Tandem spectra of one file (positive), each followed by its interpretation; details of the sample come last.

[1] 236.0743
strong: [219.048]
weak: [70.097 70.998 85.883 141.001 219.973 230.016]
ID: Likely Diphenylsulfone, O=S(=O)(c1ccccc1)c1ccccc1 (C12H10O2S, [M+NH4]+). A better scan would help confirm this. Estimated probability 0.81. Elutes at 0.6 min. Collision energy 30.
Ranked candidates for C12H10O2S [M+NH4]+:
0.81 Diphenylsulfone, O=S(=O)(c1ccccc1)c1ccccc1
0.19 none of these
Peak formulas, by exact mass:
m/z 219.048 C12H11O2S+ (NH3 lost)
m/z 141.001 C6H5O2S+ (piece *S(=O)(=O)c1ccccc1)

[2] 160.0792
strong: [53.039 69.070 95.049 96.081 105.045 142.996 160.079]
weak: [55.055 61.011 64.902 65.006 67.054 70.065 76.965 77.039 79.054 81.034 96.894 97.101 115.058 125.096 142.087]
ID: [M+H]+ of C7H13NOS; a weak lead is 6-methylsulfinylhexanenitrile, C[S+]([O-])CCCCCC#N or something close to it. Estimated probability 0.51. Elutes at 0.6 min. Collision energy 30.
Ranked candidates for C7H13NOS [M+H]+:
0.37 6-methylsulfinylhexanenitrile, C[S+]([O-])CCCCCC#N
0.07 6-(methylthio)hexanenitrile oxide, CSCCCCCC#[N+][O-]
0.56 none of these
Peak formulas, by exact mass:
m/z 160.079 precursor
m/z 115.058 C6H11S+ (CH3NO lost)
m/z 97.101 C7H13+ (HNOS lost)
m/z 96.081 C6H10N+ (CH4OS lost)
m/z 95.049 C6H7O+ (CH7NS lost)
m/z 79.054 C6H7+ (CH7NOS lost)
m/z 77.039 C6H5+ (CH9NOS lost)
m/z 69.070 C5H9+ (C2H5NOS lost)
m/z 67.054 C5H7+ (C2H7NOS lost)
m/z 65.006 CH5OS+ (C6H9N lost)
m/z 61.011 C2H5S+ (C5H9NO lost)
m/z 53.039 C4H5+ (C3H9NOS lost)

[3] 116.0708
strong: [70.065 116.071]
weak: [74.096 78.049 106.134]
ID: Likely formula C5H9NO2 ([M+H]+, ion C5H10NO2+). Estimated probability 0.85. Elutes at 0.6 min. Collision energy 30.
Ranked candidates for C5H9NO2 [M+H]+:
0.38 Proline, O=C(O)C1CCCN1
0.62 none of these
Peak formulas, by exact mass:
m/z 116.071 precursor
m/z 70.065 C4H8N+ (CH2O2 lost)

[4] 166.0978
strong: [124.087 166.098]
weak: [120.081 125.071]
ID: Likely formula C8H11N3O ([M+H]+, ion C8H12N3O+). Estimated probability 0.86. Elutes at 0.6 min. Collision energy 30.
Peak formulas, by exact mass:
m/z 166.098 precursor
m/z 125.071 C6H9N2O+ (C2H3N lost)
m/z 124.087 C6H10N3+ (C2H2O lost)

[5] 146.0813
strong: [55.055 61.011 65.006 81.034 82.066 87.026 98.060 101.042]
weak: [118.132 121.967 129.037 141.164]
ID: The ion is C6H12NO3+. The spectrum may be mixed. Elutes at 0.6 min. Collision energy 30.

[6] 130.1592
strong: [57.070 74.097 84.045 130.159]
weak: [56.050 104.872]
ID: The ion is C8H20N+. Elutes at 0.6 min. Collision energy 30.

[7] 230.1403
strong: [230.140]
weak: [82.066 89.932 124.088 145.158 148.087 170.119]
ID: The ion is C12H16N5+. A better scan would help confirm this. Estimated probability 0.92. Elutes at 0.6 min. Collision energy 30.
Peak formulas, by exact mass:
m/z 230.140 precursor
m/z 148.087 C8H10N3+ (C4H6N2 lost)
m/z 124.088 C6H10N3+ (C6H6N2 lost)
m/z 82.066 C5H8N+ (C7H8N4 lost)

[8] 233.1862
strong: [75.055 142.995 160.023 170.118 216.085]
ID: Tentative composition C11H25N2O3+. Some main peaks are unassigned, so the spectrum may be mixed. The spectrum may be mixed. Elutes at 0.6 min. Collision energy 30.

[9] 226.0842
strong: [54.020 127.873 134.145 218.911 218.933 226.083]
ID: The ion is C9H17KNO3+. This ion alone may not settle the call. Elutes at 0.6 min. Collision energy 30.

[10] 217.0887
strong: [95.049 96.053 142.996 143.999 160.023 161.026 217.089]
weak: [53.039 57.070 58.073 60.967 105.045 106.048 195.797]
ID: Reads as magnesium adduct ion (MgC4H16N3O4Na+). Estimated probability 0.55. Elutes at 0.7 min. Collision energy 30.

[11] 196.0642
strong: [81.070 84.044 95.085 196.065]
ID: Tentative composition C6H14NO4S+. A better scan would help confirm this. Estimated probability 0.87. The spectrum may be mixed. Elutes at 0.7 min. Collision energy 30.
Peak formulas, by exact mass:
m/z 196.065 precursor
m/z 84.044 C4H6NO+ (C2H8O3S lost)
m/z 81.070 C6H9+ (H5NO4S lost)

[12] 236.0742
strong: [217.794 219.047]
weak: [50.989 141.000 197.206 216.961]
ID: [M+NH4]+ of C12H10O2S; a weak lead is Diphenylsulfone, O=S(=O)(c1ccccc1)c1ccccc1 or something close to it. Estimated probability 0.64. Elutes at 0.7 min. Collision energy 30.
Ranked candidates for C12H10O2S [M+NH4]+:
0.35 Diphenylsulfone, O=S(=O)(c1ccccc1)c1ccccc1
0.65 none of these
Peak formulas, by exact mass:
m/z 219.047 C12H11O2S+ (NH3 lost)
m/z 141.000 C6H5O2S+ (C6H9N lost)

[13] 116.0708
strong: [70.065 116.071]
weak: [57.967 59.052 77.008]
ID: Likely formula C5H9NO2 ([M+H]+, ion C5H10NO2+). Estimated probability 0.78. Elutes at 0.7 min. Collision energy 30.
Ranked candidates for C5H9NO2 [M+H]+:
0.36 Proline, O=C(O)C1CCCN1
0.03 Allylglycine, C=CCC(N)C(=O)O
0.61 none of these
Peak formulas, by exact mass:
m/z 116.071 precursor
m/z 70.065 C4H8N+ (CH2O2 lost)

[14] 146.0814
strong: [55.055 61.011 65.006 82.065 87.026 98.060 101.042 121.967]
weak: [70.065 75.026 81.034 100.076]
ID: [M+H]+ of C6H11NO3; a weak lead is N-Isobutyrylglycine, CC(C)C(=O)NCC(=O)O or something close to it. The spectrum may be mixed. Elutes at 0.7 min. Collision energy 30.

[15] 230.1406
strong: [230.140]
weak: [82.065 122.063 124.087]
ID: The ion is C12H16N5+. A better scan would help confirm this. Estimated probability 0.92. Elutes at 0.7 min. Collision energy 30.
Peak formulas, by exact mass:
m/z 230.140 precursor
m/z 124.087 C6H10N3+ (C6H6N2 lost)
m/z 82.065 C5H8N+ (C7H8N4 lost)

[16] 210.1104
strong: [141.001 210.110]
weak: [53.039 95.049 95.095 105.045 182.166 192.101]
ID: The ion is C9H17NNaO3+. This ion alone may not settle the call. Elutes at 0.7 min. Collision energy 30.

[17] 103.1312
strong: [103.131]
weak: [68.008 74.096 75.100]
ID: The ion is C6H16N+. The selected precursor is its M+1 isotope peak. Elutes at 0.7 min. Collision energy 30.

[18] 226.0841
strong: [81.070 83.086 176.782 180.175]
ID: The ion is C9H17KNO3+. This ion alone may not settle the call. Elutes at 0.7 min. Collision energy 30.

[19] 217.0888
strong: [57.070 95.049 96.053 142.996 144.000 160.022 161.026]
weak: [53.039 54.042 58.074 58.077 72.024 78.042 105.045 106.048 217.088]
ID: Reads as magnesium adduct ion (MgC4H16N3O4Na+). Estimated probability 0.55. Elutes at 0.7 min. Collision energy 30.

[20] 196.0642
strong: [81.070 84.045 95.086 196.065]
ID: Likely MES, O=S(=O)(O)CCN1CCOCC1 (C6H13NO4S, [M+H]+). A better scan would help confirm this. Estimated probability 0.88. The spectrum may be mixed. Elutes at 0.7 min. Collision energy 30.
Ranked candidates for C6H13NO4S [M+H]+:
0.88 MES, O=S(=O)(O)CCN1CCOCC1
0.12 none of these
Peak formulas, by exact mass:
m/z 196.065 precursor
m/z 84.045 C4H6NO+ (C2H8O3S lost)
m/z 81.070 C6H9+ (H5NO4S lost)

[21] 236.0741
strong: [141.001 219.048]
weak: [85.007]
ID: Likely Diphenylsulfone, O=S(=O)(c1ccccc1)c1ccccc1 (C12H10O2S, [M+NH4]+). A better scan would help confirm this. Estimated probability 0.89. Elutes at 0.7 min. Collision energy 30.
Ranked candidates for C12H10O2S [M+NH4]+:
0.89 Diphenylsulfone, O=S(=O)(c1ccccc1)c1ccccc1
0.11 none of these
Peak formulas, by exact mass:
m/z 219.048 C12H11O2S+ (NH3 lost)
m/z 141.001 C6H5O2S+ (piece *S(=O)(=O)c1ccccc1)

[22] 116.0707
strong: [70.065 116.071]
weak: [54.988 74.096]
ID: Likely formula C5H9NO2 ([M+H]+, ion C5H10NO2+). Estimated probability 0.78. Elutes at 0.7 min. Collision energy 30.
Ranked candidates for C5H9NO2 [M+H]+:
0.36 Proline, O=C(O)C1CCCN1
0.64 none of these
Peak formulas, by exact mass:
m/z 116.071 precursor
m/z 70.065 C4H8N+ (CH2O2 lost)

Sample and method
Organism or sample type: Arabidopsis thaliana
Instrument: Thermo Q Exactive HF hybrid Orbitrap
Material: plant tissue
Method: HILIC amide, positive mode
Title: Arabidopsis Nit1 knockout metabolomics
